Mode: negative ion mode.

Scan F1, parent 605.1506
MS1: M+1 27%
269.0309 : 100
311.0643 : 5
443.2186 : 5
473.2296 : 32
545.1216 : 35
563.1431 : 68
Best ion formula, uncertain: C28H29O15-. This scan alone may not settle the call. Elutes at 3197 s. Collision energy 35.
Peaks: 269.0309 = C11H9O8-; 563.1431 = C26H27O14- loss of C2H2O

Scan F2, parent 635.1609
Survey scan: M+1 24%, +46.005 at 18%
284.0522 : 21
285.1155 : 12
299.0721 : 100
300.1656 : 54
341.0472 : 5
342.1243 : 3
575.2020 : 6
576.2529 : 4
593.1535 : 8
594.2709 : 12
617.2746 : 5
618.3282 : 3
Best ion formula, uncertain: C29H31O16-. This scan alone may not settle the call. Elutes at 3199 s. Collision energy 35.
Peaks: 299.0721 = C20H11O3-; 593.1535 = C27H29O15- loss of C2H2O

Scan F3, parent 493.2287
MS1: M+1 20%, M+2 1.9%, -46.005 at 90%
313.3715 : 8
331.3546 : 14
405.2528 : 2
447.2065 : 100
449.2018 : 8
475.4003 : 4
Best ion formula, uncertain: C22H37O12-. Another ion of the same compound would help confirm this. Much of the strong signal is not assigned to this ion. Elutes at 3202 s. Collision energy 35.

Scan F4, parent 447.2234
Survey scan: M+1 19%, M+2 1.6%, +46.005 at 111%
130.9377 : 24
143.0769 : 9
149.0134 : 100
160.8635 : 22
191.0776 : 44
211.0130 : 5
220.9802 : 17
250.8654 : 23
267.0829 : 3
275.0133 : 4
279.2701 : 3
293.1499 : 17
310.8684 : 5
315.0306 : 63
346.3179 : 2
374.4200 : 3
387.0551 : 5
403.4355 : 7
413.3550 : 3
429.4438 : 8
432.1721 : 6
Best ion formula, uncertain: C21H35O10-. This scan alone may not settle the call. Much of the strong signal is not assigned to this ion. Elutes at 3203 s. Collision energy 35.

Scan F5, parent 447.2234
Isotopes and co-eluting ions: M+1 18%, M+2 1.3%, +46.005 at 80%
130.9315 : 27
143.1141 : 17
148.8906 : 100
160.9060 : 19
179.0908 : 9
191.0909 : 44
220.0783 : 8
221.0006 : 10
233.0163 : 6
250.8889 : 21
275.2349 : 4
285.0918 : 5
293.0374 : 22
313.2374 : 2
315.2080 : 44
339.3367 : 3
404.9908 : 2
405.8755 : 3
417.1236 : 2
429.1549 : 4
Best ion formula, uncertain: C21H35O10-. This scan alone may not settle the call. Much of the strong signal is not assigned to this ion. Elutes at 3204 s. Collision energy 35.

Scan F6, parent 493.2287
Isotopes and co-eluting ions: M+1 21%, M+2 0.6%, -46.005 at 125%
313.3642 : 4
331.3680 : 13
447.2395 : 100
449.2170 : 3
Best ion formula, uncertain: C22H37O12-. Another ion of the same compound would help confirm this. Much of the strong signal is not assigned to this ion. Elutes at 3204 s. Collision energy 35.

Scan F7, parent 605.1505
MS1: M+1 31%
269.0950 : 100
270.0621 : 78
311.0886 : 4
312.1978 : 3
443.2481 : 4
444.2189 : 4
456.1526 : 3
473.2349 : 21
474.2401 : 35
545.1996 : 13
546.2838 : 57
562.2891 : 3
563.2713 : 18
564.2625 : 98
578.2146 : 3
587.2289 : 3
Best ion formula, uncertain: C28H29O15-. This scan alone may not settle the call. Much of the strong signal is not assigned to this ion. Elutes at 3205 s. Collision energy 35.

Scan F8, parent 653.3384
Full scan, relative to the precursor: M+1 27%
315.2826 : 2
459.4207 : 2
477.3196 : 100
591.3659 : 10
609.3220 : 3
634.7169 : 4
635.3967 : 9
Formula candidates: C41H47F2N2OS- 0.27. Elutes at 3207 s. Collision energy 35.

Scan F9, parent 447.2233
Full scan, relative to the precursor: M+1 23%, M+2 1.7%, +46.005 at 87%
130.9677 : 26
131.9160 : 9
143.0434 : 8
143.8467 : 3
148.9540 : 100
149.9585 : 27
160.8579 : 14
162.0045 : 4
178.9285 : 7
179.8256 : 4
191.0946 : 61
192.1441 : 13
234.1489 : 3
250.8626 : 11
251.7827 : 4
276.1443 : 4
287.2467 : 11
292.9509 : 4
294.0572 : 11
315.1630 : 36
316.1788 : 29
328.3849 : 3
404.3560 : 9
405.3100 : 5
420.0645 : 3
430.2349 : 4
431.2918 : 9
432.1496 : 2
Best ion formula, uncertain: C21H35O10-. This scan alone may not settle the call. Much of the strong signal is not assigned to this ion. Elutes at 3210 s. Collision energy 35.

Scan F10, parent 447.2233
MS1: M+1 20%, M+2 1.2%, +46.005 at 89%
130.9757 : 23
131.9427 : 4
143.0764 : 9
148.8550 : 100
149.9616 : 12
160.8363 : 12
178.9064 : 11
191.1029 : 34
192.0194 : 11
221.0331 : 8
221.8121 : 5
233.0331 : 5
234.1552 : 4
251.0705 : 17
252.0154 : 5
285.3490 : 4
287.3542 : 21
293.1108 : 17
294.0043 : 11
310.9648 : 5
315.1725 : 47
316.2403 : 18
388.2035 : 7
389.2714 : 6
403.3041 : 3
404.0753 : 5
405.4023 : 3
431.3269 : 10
Best ion formula, uncertain: C21H35O10-. Much of the strong signal is not assigned to this ion. Elutes at 3213 s. Collision energy 35.

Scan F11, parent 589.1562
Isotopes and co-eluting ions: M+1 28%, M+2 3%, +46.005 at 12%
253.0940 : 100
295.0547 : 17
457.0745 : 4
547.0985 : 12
Formula candidates: C20H35N2O14P2- 0.24. Elutes at 3224 s. Collision energy 35.

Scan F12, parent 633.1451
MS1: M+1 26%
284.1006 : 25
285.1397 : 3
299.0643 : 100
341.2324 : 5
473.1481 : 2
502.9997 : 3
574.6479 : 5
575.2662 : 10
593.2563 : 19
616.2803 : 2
Formula candidates: C21H35N2O16P2- 0.14. Elutes at 3228 s. Collision energy 35.

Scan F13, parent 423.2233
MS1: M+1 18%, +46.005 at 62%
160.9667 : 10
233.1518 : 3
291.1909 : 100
Best ion formula, uncertain: C19H35O10-. Another ion of the same compound would help confirm this. Much of the strong signal is not assigned to this ion. Elutes at 3232 s. Collision energy 35.

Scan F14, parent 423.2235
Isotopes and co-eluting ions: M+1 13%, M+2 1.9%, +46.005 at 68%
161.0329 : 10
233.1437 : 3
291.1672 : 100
Best ion formula, uncertain: C19H35O10-. Another ion of the same compound would help confirm this. Elutes at 3233 s. Collision energy 35.

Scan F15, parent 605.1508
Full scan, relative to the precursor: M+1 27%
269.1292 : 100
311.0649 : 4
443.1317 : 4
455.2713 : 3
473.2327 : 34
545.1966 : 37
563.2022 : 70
Best ion formula, uncertain: C28H29O15-. This scan alone may not settle the call. Much of the strong signal is not assigned to this ion. Elutes at 3233 s. Collision energy 35.

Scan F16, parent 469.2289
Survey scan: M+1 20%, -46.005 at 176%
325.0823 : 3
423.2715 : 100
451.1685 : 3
Best ion formula, uncertain: C20H37O12-. This scan alone may not settle the call. Much of the strong signal is not assigned to this ion. Elutes at 3235 s. Collision energy 35.

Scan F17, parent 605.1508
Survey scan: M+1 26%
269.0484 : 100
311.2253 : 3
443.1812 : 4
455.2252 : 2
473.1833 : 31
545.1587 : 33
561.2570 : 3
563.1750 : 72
Best ion formula, uncertain: C28H29O15-. This scan alone may not settle the call. Much of the strong signal is not assigned to this ion. Elutes at 3236 s. Collision energy 35.

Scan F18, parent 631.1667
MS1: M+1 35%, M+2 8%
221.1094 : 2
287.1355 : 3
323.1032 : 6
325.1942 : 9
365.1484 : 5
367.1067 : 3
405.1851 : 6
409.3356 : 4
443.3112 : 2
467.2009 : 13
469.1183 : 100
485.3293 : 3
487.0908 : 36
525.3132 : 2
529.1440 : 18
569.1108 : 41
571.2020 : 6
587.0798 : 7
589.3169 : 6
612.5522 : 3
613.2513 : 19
Best ion formula, uncertain: C30H31O15-. Elutes at 3238 s. Collision energy 35.

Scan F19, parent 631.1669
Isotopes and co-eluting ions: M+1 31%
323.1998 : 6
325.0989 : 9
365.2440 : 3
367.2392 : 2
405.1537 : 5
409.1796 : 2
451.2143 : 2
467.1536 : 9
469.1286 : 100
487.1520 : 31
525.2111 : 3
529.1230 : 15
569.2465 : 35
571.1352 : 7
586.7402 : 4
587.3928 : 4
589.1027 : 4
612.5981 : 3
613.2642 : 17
Best ion formula, uncertain: C30H31O15-. Elutes at 3241 s. Collision energy 35.
Peaks: 405.1537 = C21H25O8-; 469.1286 = C28H21O7-

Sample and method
Listed for the study as a whole: Petroselinum crispum, blank sample
Mass spectrometer: LTQ-FT (Thermo Fisher Scientific)
This injection: organism: Petroselinum crispum; tissue: shoot; treatment: greenhouse grown; cultivar: Paramount
Project: LC-MS analysis of parsley
